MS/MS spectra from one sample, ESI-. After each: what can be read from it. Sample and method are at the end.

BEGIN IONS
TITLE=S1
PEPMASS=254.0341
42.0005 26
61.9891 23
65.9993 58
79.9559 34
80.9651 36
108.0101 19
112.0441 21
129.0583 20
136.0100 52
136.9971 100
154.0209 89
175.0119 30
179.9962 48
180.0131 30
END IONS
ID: Best ion formula, uncertain: C7H12NO7S-. A better scan would help confirm this. It comes off at 1.5 min. Collision energy 30.

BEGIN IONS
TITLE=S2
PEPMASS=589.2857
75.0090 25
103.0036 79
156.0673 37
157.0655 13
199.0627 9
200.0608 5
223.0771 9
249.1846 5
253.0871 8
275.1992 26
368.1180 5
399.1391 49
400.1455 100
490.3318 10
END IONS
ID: Fragments with one fitting formula: 103.0036 C3H3O4-, 75.0090 C2H3O3-. Formula: undetermined. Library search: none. It comes off at 1.5 min. Collision energy 30.

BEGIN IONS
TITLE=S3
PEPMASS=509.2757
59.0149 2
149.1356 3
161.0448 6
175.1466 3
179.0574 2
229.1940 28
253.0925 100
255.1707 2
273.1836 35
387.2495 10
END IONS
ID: Likely the lipid MGMG 18:5 (C27H42O9, [M-H]-). It comes off at 1.5 min. Collision energy 30.

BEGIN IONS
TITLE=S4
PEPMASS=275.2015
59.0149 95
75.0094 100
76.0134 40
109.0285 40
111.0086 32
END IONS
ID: Best ion formula, uncertain: C18H27O2-. A better scan would help confirm this. Much of the strong signal is not assigned to this ion. The spectrum may be mixed. It comes off at 1.6 min. Collision energy 30.

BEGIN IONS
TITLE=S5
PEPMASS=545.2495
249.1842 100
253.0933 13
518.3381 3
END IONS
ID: Likely the lipid MGMG 18:5 (C27H42O9, [M+Cl]-). Another ion of the same compound would help confirm this. It comes off at 1.5 min. Collision energy 30.

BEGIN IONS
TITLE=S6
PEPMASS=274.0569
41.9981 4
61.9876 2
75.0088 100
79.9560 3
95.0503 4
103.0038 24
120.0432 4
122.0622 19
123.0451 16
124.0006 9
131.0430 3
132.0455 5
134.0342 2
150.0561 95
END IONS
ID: Formula candidates: C10H12NO8-, score 0.62. If right, neutral C10H13NO8, [M-H]-. If C10H12NO8-: main product ions: 150.0561 C8H8NO2-, 75.0088 C2H3O3-. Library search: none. It comes off at 1.5 min. Collision energy 30.

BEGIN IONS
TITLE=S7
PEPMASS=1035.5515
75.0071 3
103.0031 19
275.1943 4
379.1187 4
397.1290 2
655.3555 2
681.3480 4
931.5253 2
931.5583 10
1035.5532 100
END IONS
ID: Fragments with one fitting formula: 103.0031 C3H3O4-, 75.0071 C2H3O3-. Formula: undetermined. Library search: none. It comes off at 1.5 min. Collision energy 30.

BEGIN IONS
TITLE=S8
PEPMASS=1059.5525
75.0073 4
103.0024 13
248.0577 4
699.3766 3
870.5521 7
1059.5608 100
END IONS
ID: Fragments with one fitting formula: 103.0024 C3H3O4-, 75.0073 C2H3O3-. Formula: undetermined. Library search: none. It comes off at 1.5 min. Collision energy 30.

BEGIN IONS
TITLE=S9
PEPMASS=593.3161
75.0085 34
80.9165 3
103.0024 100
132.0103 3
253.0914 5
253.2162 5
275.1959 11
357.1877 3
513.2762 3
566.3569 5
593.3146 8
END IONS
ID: Fragments with one fitting formula: 103.0024 C3H3O4-, 75.0085 C2H3O3-. Formula: undetermined. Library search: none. It comes off at 1.5 min. Collision energy 30.

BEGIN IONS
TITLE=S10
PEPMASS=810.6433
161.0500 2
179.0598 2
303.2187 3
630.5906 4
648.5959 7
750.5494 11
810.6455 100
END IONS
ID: Precursor loses C6H10O5 to 648.5959. Ion formula C47H88NO9-; adduct and structure open. It comes off at 1.5 min. Collision energy 30.

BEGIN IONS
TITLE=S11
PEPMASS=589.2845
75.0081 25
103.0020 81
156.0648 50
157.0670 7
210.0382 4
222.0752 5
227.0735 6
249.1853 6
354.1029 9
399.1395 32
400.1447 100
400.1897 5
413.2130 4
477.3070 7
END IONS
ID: Fragments with one fitting formula: 103.0020 C3H3O4-, 75.0081 C2H3O3-. Formula: undetermined. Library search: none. It comes off at 1.6 min. Collision energy 30.

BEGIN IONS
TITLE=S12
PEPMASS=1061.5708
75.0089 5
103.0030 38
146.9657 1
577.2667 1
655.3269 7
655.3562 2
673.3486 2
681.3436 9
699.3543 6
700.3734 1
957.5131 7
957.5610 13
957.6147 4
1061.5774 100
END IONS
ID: Fragments with one fitting formula: 103.0030 C3H3O4-, 75.0089 C2H3O3-. Formula: undetermined. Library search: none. It comes off at 1.5 min. Collision energy 30.

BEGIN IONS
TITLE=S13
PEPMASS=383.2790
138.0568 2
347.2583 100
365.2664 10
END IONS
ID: Precursor loses 2 H2O to 347.2583. C22H39O5-; most likely C22H40O5 as [M-H]-. No structure assigned. Class: Fatty Acyls. It comes off at 1.5 min. Collision energy 30.
Candidates for C22H40O5 [M-H]-, with the chance of each: CCCCC(C)CC(O)CCC1C(O)CC(=O)C1CCCCCCC(=O)O (in silico), p=0.07 | CCCCC(C)(O)CC=CC1C(O)CC(=O)C1CCCCCCC(O)CO, p=0.03 | CCCCC(C)(C)C(O)CCC1C(O)CC(=O)C1CCCCCCC(=O)O (in silico), p=0.03 | other, p=0.87

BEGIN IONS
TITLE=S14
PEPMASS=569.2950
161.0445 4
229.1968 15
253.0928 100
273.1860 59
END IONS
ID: A weak lead: MGMG 18:5, C27H42O9, [M+CH3COO]-. It comes off at 1.5 min. Collision energy 30.

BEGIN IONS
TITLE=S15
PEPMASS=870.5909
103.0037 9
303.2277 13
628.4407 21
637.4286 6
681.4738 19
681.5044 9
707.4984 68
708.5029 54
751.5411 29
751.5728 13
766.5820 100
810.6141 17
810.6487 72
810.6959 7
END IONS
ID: Best ion formula, uncertain: C47H85NO11P-. Another ion of the same compound would help confirm this. It comes off at 1.5 min. Collision energy 30.

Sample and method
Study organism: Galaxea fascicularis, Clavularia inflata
Instrument: ABI Sciex 6600 TripleTOF
Preparation in this study: Frozen holobiont ground, extracted with methanol/acetonitrile/water (2:2:1), dried, reconstituted in acetonitrile/water; HILIC (BEH Amide) LC-MS/MS on TripleTOF 6600, IDA, positive and negative modes.
Study design: Two symbiotic corals, the stony coral Galaxea fascicularis and the soft coral Clavularia inflata, were exposed to acute heat stress (33 °C for 72 h) or kept at 27 °C. Whole holobiont metabolomes were compared to identify lineage-specific thermal responses.
Treatment: control (27 °C)
Material: whole coral holobiont
Time: 72 h
Method: HILIC, negative mode
Project: Lineage-Specific Thermal Tolerance Mechanisms in Stony and Soft Corals: Insights from Photophysiology and Metabolomics
Accession: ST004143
